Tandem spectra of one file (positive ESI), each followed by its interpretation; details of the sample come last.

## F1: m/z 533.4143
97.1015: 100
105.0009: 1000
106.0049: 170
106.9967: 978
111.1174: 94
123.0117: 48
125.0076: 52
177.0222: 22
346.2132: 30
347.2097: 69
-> Low-mass fragments fit 111.1174 C8H15+, 97.1015 C7H13+. No confident formula. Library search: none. Elutes at 1025 s.

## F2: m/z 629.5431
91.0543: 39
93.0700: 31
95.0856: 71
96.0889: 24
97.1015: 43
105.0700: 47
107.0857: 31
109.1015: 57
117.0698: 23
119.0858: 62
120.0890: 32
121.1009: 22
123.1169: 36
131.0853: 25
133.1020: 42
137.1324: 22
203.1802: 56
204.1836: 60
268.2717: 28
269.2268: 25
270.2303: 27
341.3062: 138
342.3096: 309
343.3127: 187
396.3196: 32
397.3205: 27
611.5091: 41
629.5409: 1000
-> Low-mass fragments fit 137.1324 C10H17+, 133.1020 C10H13+, 123.1169 C9H15+, 119.0858 C9H11+, 117.0698 C9H9+, 109.1015 C8H13+, 107.0857 C8H11+, 105.0700 C8H9+, 97.1015 C7H13+, 95.0856 C7H11+, 93.0700 C7H9+, 91.0543 C7H7+. No confident formula. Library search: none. Elutes at 1037 s.

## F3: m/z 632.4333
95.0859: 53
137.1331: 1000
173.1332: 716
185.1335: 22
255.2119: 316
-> Tentative formulas, best first: C40H58NO5+ 0.77. If C40H58NO5+: fragments: 255.2119 C19H27+, 173.1332 C13H17+, 137.1331 C10H17+, 95.0859 C7H11+. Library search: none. Elutes at 1033 s.

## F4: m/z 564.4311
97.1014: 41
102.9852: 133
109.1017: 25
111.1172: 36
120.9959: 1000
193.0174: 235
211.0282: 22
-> Ion C30H62NO6S+, likely [M+NH4]+ of C30H58O6S; structure open. Elutes at 1029 s.
Candidates for C30H58O6S [M+NH4]+, with the chance of each: Propanoic acid, 3,3'-sulfonylbis-, didodecyl ester, CCCCCCCCCCCCOC(=O)CCS(=O)(=O)CCC(=O)OCCCCCCCCCCCC, p=0.46 | something else, p=0.54
Peaks: 97.1014 C7H13+ | 102.9852 C3H3O2S+ | 120.9959 C3H5O3S+ | 193.0174 C6H9O5S+

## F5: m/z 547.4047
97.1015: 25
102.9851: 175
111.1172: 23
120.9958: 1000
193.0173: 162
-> Tentative composition C30H59O6S+. Elutes at 1033 s.
Peaks: 102.9851 C3H3O2S+ | 120.9958 C3H5O3S+ | 193.0173 C6H9O5S+

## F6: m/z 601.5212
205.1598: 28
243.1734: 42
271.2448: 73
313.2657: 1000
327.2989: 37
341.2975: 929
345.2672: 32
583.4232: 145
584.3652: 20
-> The ion is C39H69O4+. This scan alone may not settle the call. Much of the strong signal is not assigned to this ion. Elutes at 1011 s.

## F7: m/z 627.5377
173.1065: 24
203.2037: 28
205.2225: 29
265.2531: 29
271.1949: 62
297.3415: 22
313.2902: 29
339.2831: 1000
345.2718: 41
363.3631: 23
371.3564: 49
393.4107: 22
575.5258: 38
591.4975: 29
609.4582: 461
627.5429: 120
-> The ion is C41H71O4+. This scan alone may not settle the call. Much of the strong signal is not assigned to this ion. Elutes at 1008 s.

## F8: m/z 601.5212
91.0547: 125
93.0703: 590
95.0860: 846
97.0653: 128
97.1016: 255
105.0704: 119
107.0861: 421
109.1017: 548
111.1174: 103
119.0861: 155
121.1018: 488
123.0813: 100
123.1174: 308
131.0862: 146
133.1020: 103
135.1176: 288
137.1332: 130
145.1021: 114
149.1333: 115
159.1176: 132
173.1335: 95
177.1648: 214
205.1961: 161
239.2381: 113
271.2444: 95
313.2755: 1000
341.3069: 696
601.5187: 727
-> Tentative composition C39H69O4+. Elutes at 1011 s.
Peaks: 91.0547 C7H7+ | 93.0703 C7H9+ | 95.0860 C7H11+ | 97.0653 C6H9O+ | 97.1016 C7H13+ | 105.0704 C8H9+ | 107.0861 C8H11+ | 109.1017 C8H13+ | 111.1174 C8H15+ | 119.0861 C9H11+ | 121.1018 C9H13+ | 123.0813 C8H11O+ | 123.1174 C9H15+ | 131.0862 C10H11+ | 133.1020 C10H13+ | 135.1176 C10H15+ | 137.1332 C10H17+ | 145.1021 C11H13+ | 149.1333 C11H17+ | 159.1176 C12H15+ | 173.1335 C13H17+ | 177.1648 C13H21+ | 205.1961 C15H25+ | 239.2381 C16H31O+ | 313.2755 C19H37O3+ | 341.3069 C21H41O3+ | 601.5187 C39H69O4+ precursor

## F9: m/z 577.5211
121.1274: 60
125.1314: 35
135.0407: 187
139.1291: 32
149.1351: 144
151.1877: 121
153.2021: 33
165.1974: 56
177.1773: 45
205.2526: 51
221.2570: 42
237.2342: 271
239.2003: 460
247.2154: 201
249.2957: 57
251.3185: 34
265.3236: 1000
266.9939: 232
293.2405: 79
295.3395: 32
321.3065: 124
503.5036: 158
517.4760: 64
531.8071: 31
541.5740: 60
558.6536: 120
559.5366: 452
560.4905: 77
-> Tentative composition C37H69O4+. Much of the strong signal is not assigned to this ion. Elutes at 1029 s.

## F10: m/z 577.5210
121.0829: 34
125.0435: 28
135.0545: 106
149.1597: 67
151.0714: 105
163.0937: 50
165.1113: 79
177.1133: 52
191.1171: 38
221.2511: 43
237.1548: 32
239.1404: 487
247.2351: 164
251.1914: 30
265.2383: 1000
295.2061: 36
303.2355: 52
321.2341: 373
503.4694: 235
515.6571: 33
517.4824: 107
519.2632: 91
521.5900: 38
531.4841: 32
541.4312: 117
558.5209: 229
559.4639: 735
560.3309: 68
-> Tentative composition C37H69O4+. This scan alone may not settle the call. Much of the strong signal is not assigned to this ion. Elutes at 1012 s.

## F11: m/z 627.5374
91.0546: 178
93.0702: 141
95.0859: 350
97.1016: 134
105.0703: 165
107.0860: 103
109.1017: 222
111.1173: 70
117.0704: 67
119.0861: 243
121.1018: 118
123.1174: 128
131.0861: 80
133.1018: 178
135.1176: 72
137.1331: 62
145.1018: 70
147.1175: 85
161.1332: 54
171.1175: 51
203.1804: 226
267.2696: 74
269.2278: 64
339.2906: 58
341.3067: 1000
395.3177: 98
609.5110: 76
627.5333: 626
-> Tentative formulas, best first: C41H71O4+ 0.79. The first would be C41H70O4 as [M+H]+. If C41H71O4+: fragments: 395.3177 C24H43O4+, 341.3067 C21H41O3+, 339.2906 C21H39O3+, 269.2278 C20H29+, 267.2696 C18H35O+, 203.1804 C15H23+, 171.1175 C13H15+, 161.1332 C12H17+, 147.1175 C11H15+, 145.1018 C11H13+, 137.1331 C10H17+, 135.1176 C10H15+, 133.1018 C10H13+, 131.0861 C10H11+, 123.1174 C9H15+, 121.1018 C9H13+, 119.0861 C9H11+, 117.0704 C9H9+, 111.1173 C8H15+, 109.1017 C8H13+, 107.0860 C8H11+, 105.0703 C8H9+, 97.1016 C7H13+, 95.0859 C7H11+, 93.0702 C7H9+, 91.0546 C7H7+. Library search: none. Elutes at 1033 s.

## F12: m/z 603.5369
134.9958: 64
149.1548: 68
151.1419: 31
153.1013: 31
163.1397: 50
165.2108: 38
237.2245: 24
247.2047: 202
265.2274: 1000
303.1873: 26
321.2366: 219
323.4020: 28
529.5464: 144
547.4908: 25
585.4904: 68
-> Tentative composition C39H71O4+. Much of the strong signal is not assigned to this ion. Elutes at 1031 s.

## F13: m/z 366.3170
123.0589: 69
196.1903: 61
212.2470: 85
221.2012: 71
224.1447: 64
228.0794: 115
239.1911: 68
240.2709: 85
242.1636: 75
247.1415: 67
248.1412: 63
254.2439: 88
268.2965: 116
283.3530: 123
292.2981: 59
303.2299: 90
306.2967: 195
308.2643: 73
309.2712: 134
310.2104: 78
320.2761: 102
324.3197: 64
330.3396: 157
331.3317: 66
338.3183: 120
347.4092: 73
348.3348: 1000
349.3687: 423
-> Losses from the precursor: HCl to 330.3396, C2H6O to 320.2761, C2H4O2 to 306.2967. No confident formula. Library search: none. Elutes at 997 s.

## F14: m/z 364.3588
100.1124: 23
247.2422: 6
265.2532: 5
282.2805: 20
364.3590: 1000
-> Ion C24H46NO+, likely [M+H]+ of C24H45NO; structure open. Elutes at 996 s.
Peaks: 100.1124 C6H14N+ | 247.2422 C18H31+ | 265.2532 C18H33O+ loss of C6H13N | 282.2805 C18H36NO+ loss of C6H10 | 364.3590 C24H46NO+ precursor

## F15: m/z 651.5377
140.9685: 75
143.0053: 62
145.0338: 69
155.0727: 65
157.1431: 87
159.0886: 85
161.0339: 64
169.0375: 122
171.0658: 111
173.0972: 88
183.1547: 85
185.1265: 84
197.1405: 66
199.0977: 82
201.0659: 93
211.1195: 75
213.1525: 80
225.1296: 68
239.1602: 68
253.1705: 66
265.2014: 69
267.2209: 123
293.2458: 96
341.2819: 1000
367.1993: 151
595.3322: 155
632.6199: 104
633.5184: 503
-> Tentative composition C43H71O4+. This scan alone may not settle the call. Elutes at 1010 s.

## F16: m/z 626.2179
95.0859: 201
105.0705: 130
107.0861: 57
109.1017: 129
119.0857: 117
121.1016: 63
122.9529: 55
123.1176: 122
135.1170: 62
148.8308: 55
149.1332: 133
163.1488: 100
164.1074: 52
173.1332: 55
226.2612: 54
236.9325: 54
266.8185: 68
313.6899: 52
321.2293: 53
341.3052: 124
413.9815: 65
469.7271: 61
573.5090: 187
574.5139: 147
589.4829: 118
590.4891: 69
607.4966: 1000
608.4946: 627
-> Likely siloxane background ion. This scan alone may not settle the call. Elutes at 994 s.

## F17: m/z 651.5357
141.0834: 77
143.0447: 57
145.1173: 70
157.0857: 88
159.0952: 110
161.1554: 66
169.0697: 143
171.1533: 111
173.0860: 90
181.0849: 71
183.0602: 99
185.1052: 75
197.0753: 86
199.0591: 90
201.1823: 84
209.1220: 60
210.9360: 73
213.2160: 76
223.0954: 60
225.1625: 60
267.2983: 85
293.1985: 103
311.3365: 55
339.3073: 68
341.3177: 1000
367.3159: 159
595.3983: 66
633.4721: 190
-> The ion is C43H71O4+. This scan alone may not settle the call. Elutes at 1018 s.

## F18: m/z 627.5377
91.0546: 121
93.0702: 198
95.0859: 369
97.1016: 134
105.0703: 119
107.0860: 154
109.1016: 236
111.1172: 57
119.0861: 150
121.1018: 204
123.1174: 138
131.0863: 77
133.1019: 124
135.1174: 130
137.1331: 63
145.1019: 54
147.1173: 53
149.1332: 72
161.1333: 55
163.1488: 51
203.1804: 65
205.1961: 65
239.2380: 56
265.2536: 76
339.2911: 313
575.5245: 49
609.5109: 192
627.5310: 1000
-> Tentative formulas, best first: C41H71O4+ 0.55. If C41H71O4+: fragment formulas: 339.2911 C21H39O3+, 265.2536 C18H33O+, 239.2380 C16H31O+, 205.1961 C15H25+, 203.1804 C15H23+, 163.1488 C12H19+, 161.1333 C12H17+, 149.1332 C11H17+, 147.1173 C11H15+, 145.1019 C11H13+, 137.1331 C10H17+, 135.1174 C10H15+, 133.1019 C10H13+, 131.0863 C10H11+, 123.1174 C9H15+, 121.1018 C9H13+, 119.0861 C9H11+, 111.1172 C8H15+, 109.1016 C8H13+, 107.0860 C8H11+, 105.0703 C8H9+, 97.1016 C7H13+, 95.0859 C7H11+, 93.0702 C7H9+, 91.0546 C7H7+. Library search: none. Elutes at 1008 s.

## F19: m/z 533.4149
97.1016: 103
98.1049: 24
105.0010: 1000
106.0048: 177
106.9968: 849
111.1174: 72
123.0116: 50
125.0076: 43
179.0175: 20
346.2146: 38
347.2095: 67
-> Low-mass fragments fit 111.1174 C8H15+, 97.1016 C7H13+. No confident formula. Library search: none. Elutes at 1016 s.

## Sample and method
Organism: Homo sapiens
Mass spectrometer: LTQ Orbitrap Velos
Material: cells
Strain: HEK293T-ACE2
Time: 24 h
Treatment: SARS-CoV-2 infection (USA-WA1/2020)
Data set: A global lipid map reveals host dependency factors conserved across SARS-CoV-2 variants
